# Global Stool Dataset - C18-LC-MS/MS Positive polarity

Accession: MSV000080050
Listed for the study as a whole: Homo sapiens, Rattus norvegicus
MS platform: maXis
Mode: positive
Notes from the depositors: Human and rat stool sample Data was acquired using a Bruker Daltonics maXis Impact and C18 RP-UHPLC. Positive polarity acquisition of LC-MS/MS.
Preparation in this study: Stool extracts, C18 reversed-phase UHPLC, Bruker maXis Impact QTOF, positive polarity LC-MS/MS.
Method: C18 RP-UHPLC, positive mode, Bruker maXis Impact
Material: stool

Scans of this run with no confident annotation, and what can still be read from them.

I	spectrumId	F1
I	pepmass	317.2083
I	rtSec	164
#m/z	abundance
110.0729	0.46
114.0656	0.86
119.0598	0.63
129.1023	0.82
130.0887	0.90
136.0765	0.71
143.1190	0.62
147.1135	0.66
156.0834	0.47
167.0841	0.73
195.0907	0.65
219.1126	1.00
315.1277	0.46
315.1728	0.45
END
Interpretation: Ion formula probably C15H29N2O5+. A better scan would help confirm this. Much of the strong signal is not assigned to this ion.

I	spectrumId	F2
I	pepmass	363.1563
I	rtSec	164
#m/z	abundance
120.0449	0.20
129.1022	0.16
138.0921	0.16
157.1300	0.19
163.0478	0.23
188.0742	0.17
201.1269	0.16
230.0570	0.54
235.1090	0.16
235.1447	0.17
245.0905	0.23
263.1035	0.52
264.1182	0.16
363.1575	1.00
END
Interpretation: Ion formula probably C18H23N2O6+. This spectrum alone may not be enough to confirm it. (p = 0.54).
Peak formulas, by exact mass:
  120.0449 = C7H6NO+
  129.1022 = C6H13N2O+
  138.0921 = C8H12NO+
  201.1269 = C14H17O+
  235.1090 = C12H15N2O3+
  235.1447 = C13H19N2O2+
  245.0905 = C13H13N2O3+
  263.1035 = C13H15N2O4+
  363.1575 = C18H23N2O6+ precursor

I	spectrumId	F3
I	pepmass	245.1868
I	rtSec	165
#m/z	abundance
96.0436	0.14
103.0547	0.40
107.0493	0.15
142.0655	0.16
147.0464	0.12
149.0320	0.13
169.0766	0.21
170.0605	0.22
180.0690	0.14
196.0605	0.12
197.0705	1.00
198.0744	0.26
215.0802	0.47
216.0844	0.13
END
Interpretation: Ion formula probably C12H25N2O3+. A better scan would help confirm this. Much of the strong signal is not assigned to this ion.

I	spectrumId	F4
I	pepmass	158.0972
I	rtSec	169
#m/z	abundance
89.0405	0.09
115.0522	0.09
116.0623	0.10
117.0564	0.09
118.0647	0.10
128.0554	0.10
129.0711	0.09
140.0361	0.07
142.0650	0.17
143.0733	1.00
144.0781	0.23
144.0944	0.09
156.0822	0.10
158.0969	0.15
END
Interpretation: Ion C11H12N+, likely [M+H]+ of C11H11N; structure open. A better scan would help confirm this. (p = 0.84).
Peak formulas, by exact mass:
  118.0647 = C8H8N+ loss of C3H4
  129.0711 = C10H9+ loss of CH3N
  142.0650 = C10H8N+ loss of CH4
  158.0969 = C11H12N+ precursor

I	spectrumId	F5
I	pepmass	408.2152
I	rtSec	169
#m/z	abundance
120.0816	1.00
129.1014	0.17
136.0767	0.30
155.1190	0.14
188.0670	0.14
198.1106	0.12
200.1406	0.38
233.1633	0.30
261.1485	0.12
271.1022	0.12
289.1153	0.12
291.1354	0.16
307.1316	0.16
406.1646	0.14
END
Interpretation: Low-mass fragments fit 155.1190 C8H15N2O+, 136.0767 C8H10NO+, 120.0816 C8H10N+. Commonly read as 136.0767 (tyrosine immonium), 120.0816 (phenylalanine immonium), though other structures fit. No confident formula. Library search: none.

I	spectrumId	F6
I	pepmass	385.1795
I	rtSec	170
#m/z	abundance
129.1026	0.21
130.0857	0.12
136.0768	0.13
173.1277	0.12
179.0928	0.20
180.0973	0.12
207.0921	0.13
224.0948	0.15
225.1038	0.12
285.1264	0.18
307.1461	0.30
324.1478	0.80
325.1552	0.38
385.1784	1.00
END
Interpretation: Ion formula probably C21H25N2O5+. A better scan would help confirm this. (p = 0.74).
Peak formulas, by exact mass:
  129.1026 = C6H13N2O+
  130.0857 = C6H12NO2+
  136.0768 = C8H10NO+
  173.1277 = C8H17N2O2+
  207.0921 = C14H11N2+
  225.1038 = C14H13N2O+
  307.1461 = C19H19N2O2+ loss of C2H6O3
  325.1552 = C19H21N2O3+ loss of C2H4O2
  385.1784 = C21H25N2O5+ precursor

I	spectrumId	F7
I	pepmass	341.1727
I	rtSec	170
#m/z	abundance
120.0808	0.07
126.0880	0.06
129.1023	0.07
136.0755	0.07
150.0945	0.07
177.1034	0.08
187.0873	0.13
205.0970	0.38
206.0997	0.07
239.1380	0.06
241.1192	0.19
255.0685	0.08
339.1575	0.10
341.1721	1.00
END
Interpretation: Ion C16H25N2O6+, likely [M+H]+ of C16H24N2O6; structure open. A better scan would help confirm this. (p = 0.80).
Peak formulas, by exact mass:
  120.0808 = C8H10N+
  129.1023 = C6H13N2O+
  136.0755 = C8H10NO+
  177.1034 = C10H13N2O+
  187.0873 = C11H11N2O+
  205.0970 = C11H13N2O2+
  239.1380 = C12H19N2O3+
  241.1192 = C11H17N2O4+
  341.1721 = C16H25N2O6+ precursor

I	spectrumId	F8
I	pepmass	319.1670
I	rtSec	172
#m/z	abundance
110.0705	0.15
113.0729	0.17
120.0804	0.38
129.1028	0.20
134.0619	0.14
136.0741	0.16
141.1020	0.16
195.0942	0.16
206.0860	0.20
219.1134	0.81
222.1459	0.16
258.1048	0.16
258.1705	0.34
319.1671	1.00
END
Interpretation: Low-mass fragments fit 120.0804 C8H10N+. Commonly read as 120.0804 (phenylalanine immonium), though other structures fit. No confident formula. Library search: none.

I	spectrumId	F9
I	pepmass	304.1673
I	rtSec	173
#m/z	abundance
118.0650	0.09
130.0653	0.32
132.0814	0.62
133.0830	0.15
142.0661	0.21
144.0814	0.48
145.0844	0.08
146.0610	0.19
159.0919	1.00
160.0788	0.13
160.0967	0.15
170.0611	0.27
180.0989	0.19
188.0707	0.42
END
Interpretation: Tentatively tryptophylvaline, CC(C)C(NC(=O)C(N)Cc1c[nH]c2ccccc12)C(=O)O or a related isomer (C16H21N3O3, [M+H]+). Class: Carboxylic acids and derivatives. (p = 0.69).
Possible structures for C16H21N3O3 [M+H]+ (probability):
  69% tryptophylvaline, CC(C)C(NC(=O)C(N)Cc1c[nH]c2ccccc12)C(=O)O
  31% something else
Peak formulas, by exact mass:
  118.0650 = C8H8N+
  130.0653 = C9H8N+
  132.0814 = C9H10N+
  142.0661 = C10H8N+
  144.0814 = C10H10N+
  146.0610 = C9H8NO+
  159.0919 = C10H11N2+
  170.0611 = C11H8NO+
  188.0707 = C11H10NO2+

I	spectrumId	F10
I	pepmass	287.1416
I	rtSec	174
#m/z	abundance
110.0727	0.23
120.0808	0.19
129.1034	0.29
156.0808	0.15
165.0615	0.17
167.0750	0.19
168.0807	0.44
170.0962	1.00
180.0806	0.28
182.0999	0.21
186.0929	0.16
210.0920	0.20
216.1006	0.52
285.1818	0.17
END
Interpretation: Ion C16H19N2O3+, likely [M+H]+ of C16H18N2O3; structure open. A better scan would help confirm this. (p = 0.77).
Peak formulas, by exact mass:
  120.0808 = C8H10N+
  129.1034 = C6H13N2O+
  156.0808 = C11H10N+
  168.0807 = C12H10N+
  170.0962 = C12H12N+
  180.0806 = C13H10N+
  210.0920 = C14H12NO+ loss of C2H7NO2
  216.1006 = C13H14NO2+ loss of C3H5NO

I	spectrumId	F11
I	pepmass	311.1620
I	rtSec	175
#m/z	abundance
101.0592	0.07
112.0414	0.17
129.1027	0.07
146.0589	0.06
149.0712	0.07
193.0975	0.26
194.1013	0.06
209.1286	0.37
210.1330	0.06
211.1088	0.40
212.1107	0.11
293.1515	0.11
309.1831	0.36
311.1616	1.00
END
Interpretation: Neutral losses: H2O to 293.1515. No confident formula. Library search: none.

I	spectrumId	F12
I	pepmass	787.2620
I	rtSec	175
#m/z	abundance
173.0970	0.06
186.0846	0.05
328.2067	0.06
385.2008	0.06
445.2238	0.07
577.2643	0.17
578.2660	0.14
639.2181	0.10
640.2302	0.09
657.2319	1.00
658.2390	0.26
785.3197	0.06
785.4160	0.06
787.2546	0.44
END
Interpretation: Ion formula probably C31H44N6O16P+. A better scan would help confirm this. (p = 0.66).
Possible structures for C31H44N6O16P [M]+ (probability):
  30% CC1Nc2nc(N)[nH]c(=O)c2[N+]2=CN(c3ccc(CC(O)C(O)C(O)COC4OC(COP(=O)(O)OC(CCC(=O)O)C(=O)O)C(O)C4O)cc3)C(C)C12
  70% something else
Peak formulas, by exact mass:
  173.0970 = C12H13O+
  787.2546 = C31H44N6O16P+ precursor

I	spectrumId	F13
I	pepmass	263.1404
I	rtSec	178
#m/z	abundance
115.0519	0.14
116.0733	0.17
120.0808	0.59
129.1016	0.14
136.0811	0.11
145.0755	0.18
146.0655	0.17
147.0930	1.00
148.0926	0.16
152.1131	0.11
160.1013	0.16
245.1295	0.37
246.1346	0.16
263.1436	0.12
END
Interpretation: Ion formula probably C14H19N2O3+.

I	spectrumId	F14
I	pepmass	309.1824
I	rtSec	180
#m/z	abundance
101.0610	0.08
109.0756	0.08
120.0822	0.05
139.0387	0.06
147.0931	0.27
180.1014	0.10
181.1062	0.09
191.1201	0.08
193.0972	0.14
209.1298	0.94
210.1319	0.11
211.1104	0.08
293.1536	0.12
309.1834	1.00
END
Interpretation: Ion formula probably C16H25N2O4+. (p = 0.67).
Peak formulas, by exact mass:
  101.0610 = C5H9O2+
  109.0756 = C6H9N2+
  139.0387 = C7H7O3+
  180.1014 = C10H14NO2+
  193.0972 = C10H13N2O2+
  209.1298 = C11H17N2O2+
  211.1104 = C15H15O+ loss of CH10N2O3
  309.1834 = C16H25N2O4+ precursor

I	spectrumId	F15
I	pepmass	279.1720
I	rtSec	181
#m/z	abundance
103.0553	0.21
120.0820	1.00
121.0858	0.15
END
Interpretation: Tentatively 2-[[(2S)-2-amino-3-phenylpropanoyl]amino]hexanoic acid, CCCCC(NC(=O)C(N)Cc1ccccc1)C(=O)O or a related isomer (C15H22N2O3, [M+H]+). Class: Carboxylic acids and derivatives. (p = 0.52).
Peak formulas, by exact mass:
  103.0553 = C8H7+
  120.0820 = C8H10N+

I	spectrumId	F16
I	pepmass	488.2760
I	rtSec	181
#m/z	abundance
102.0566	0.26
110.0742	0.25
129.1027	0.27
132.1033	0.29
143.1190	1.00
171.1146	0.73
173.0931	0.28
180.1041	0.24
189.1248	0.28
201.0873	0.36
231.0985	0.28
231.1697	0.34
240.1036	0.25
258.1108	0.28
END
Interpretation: Ion C21H38N5O8+, likely [M+H]+ of C21H37N5O8; structure open. A better scan would help confirm this. (p = 0.76).
Peak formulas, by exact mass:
  129.1027 = C6H13N2O+
  143.1190 = C7H15N2O+
  173.0931 = C7H13N2O3+
  189.1248 = C8H17N2O3+
  201.0873 = C8H13N2O4+
  231.0985 = C9H15N2O5+
  231.1697 = C11H23N2O3+
  240.1036 = C15H14NO2+

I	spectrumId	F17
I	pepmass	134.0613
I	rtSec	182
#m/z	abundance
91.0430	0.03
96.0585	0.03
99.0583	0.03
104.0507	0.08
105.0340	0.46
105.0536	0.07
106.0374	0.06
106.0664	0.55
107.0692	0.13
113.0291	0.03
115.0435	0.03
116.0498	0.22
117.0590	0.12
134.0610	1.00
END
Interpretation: Ion C8H8NO+, likely [M+H]+ of C8H7NO; structure open. A better scan would help confirm this. (p = 0.84).
Possible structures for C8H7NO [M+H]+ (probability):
  15% 2-Oxindole, O=C1Cc2ccccc2N1
  3% 3-hydroxyindole, Oc1c[nH]c2ccccc12
  82% something else
Peak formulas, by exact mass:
  104.0507 = C7H6N+ loss of CH2O
  105.0340 = C7H5O+ loss of CH3N
  106.0664 = C7H8N+ loss of CO
  116.0498 = C8H6N+ loss of H2O
  134.0610 = C8H8NO+ precursor

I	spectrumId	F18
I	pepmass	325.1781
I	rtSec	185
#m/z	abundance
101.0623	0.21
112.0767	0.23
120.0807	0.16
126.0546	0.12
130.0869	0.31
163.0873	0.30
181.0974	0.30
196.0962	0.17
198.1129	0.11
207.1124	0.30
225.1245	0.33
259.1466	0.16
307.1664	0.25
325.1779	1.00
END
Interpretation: Ion formula probably C16H25N2O5+. A better scan would help confirm this. (p = 0.75).
Possible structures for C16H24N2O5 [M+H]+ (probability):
  5% Z-DAP(BOC)-OL, CC(C)(C)OC(=O)NCC(CO)NC(=O)OCc1ccccc1
  3% CC(C)(C)OC(=O)NC(CO)CNC(=O)OCc1ccccc1
  3% CC(C)(C)OC(=O)N1C(=O)CCC2(CNCC3(CC3)OC2)C1=O
  89% something else
Peak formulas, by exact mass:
  112.0767 = C6H10NO+
  120.0807 = C8H10N+
  126.0546 = C6H8NO2+
  130.0869 = C6H12NO2+
  163.0873 = C9H11N2O+
  181.0974 = C9H13N2O2+
  196.0962 = C10H14NO3+
  198.1129 = C10H16NO3+
  207.1124 = C11H15N2O2+
  225.1245 = C11H17N2O3+
  307.1664 = C16H23N2O4+ loss of H2O
  325.1779 = C16H25N2O5+ precursor

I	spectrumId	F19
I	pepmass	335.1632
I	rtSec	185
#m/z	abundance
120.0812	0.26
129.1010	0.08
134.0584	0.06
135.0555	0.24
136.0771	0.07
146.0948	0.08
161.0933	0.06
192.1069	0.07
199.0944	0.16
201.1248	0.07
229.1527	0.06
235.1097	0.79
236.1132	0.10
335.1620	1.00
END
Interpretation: Ion formula probably C17H23N2O5+. A better scan would help confirm this.

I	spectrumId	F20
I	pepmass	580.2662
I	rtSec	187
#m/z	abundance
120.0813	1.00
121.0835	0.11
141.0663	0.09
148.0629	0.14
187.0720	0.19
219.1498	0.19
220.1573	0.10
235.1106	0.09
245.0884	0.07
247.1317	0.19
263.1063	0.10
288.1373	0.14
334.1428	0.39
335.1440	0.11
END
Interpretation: Low-mass fragments fit 120.0813 C8H10N+. Commonly read as 120.0813 (phenylalanine immonium), though other structures fit. No confident formula. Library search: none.

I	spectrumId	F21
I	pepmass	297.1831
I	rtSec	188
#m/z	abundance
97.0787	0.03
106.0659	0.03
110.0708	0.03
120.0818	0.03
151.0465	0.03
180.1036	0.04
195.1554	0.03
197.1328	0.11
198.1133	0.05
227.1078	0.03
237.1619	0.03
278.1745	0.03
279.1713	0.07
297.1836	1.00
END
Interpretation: Neutral losses: H2O to 279.1713, C2H4O2 to 237.1619. Low-mass fragments fit 106.0659 C7H8N+. No confident formula. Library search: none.

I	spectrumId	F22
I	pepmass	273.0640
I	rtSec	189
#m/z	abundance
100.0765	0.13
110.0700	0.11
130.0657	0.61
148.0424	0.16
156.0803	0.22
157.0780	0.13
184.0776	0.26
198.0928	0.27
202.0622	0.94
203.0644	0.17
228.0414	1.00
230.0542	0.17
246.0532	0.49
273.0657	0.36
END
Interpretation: Ion C12H9N4O4+, likely [M+H]+ of C12H8N4O4; structure open. Class: Pteridines and derivatives. A better scan would help confirm this. (p = 0.88).
Possible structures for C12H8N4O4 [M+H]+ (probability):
  20% 10-methyl-2,4-dioxobenzo[g]pteridine-7-carboxylic acid, Cn1c2nc(=O)[nH]c(=O)c-2nc2cc(C(=O)O)ccc21
  15% 7-methyl-2,4-dioxo-1H-benzo[g]pteridine-8-carboxylic acid, Cc1cc2nc3c(=O)[nH]c(=O)[nH]c3nc2cc1C(=O)O
  9% 8-methyl-2,4-dioxo-1H-benzo[g]pteridine-7-carboxylic acid, Cc1cc2nc3[nH]c(=O)[nH]c(=O)c3nc2cc1C(=O)O
  4% 4-(2,6-dioxo-3,5-dihydropurin-8-yl)benzoic acid, O=C1NC(=O)C2N=C(c3ccc(C(=O)O)cc3)N=C2N1
  52% something else
Peak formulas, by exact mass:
  130.0657 = C9H8N+
  202.0622 = C10H8N3O2+ loss of C2HNO2
  228.0414 = C11H6N3O3+ loss of CH3NO
  230.0542 = C11H8N3O3+ loss of HNCO

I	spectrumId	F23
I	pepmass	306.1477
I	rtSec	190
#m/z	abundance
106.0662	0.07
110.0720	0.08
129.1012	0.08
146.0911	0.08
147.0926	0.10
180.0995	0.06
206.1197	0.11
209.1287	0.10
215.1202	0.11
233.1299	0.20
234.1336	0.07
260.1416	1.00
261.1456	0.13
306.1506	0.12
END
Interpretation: Neutral losses: CH2O2 to 260.1416. Low-mass fragments fit 146.0911 C5H12N3O2+. Tentative formulas, best first: C12H24N3O4S+ (score 0.31, explains 83%); C13H25NO5P+ (score 0.25, explains 66%). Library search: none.

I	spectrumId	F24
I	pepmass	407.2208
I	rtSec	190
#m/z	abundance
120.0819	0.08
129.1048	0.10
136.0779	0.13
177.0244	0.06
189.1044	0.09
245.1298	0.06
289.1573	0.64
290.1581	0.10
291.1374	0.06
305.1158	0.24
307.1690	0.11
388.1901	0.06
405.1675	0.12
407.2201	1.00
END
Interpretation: Tentative formulas, best first: C18H35N2O6S+ (score 0.08, explains 78%). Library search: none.

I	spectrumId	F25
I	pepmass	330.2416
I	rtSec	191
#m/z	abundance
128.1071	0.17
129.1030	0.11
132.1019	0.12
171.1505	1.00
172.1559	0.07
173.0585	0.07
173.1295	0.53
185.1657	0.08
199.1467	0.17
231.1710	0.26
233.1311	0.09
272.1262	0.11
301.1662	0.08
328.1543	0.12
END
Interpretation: Ion C16H32N3O4+, likely [M+H]+ of C16H31N3O4; structure open. A better scan would help confirm this. (p = 0.70).
Possible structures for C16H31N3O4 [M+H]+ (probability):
  32% Val-Val-Ile, CCC(C)C(NC(=O)C(NC(=O)C(N)C(C)C)C(C)C)C(=O)O
  68% something else
Peak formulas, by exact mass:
  128.1071 = C7H14NO+
  129.1030 = C6H13N2O+
  132.1019 = C6H14NO2+
  171.1505 = C9H19N2O+
  173.0585 = C11H9O2+
  173.1295 = C8H17N2O2+
  185.1657 = C10H21N2O+
  199.1467 = C15H19+
  231.1710 = C11H23N2O3+ loss of C5H9NO

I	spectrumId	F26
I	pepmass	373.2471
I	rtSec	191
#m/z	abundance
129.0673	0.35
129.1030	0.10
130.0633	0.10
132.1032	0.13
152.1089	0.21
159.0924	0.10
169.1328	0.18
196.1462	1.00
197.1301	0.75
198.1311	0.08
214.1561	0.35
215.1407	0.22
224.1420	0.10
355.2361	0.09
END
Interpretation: Tentatively Gln-Ile-Leu, CCC(C)C(NC(=O)C(N)CCC(N)=O)C(=O)NC(CC(C)C)C(=O)O or a related isomer (C17H32N4O5, [M+H]+). (p = 0.50).
Peak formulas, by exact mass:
  129.1030 = C6H13N2O+
  132.1032 = C6H14NO2+
  159.0924 = C10H11N2+
  169.1328 = C9H17N2O+
  224.1420 = C16H18N+
  355.2361 = C17H31N4O4+ loss of H2O

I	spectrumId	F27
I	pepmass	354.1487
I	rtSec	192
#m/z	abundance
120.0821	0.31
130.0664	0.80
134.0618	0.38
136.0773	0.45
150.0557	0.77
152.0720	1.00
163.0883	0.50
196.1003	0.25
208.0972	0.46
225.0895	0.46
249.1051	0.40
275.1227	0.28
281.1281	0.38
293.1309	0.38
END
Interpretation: Likely metal adduct ion. (p = 0.52)

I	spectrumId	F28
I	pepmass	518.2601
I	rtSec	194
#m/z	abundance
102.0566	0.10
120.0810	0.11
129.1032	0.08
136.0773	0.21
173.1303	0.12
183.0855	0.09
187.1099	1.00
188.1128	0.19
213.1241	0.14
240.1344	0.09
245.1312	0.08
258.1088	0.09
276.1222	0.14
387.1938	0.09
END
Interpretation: Ion formula probably C23H37N5NaO7+. This spectrum alone may not be enough to confirm it. (p = 0.68).
Peak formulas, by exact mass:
  120.0810 = C8H10N+
  129.1032 = C6H13N2O+
  387.1938 = C21H27N2O5+

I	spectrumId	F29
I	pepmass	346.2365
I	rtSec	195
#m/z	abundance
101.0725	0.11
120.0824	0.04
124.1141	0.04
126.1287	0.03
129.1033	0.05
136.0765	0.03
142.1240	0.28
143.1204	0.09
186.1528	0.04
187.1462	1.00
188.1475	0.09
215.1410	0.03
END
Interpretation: Ion formula probably C21H32NO3+. A better scan would help confirm this. Much of the strong signal is not assigned to this ion.
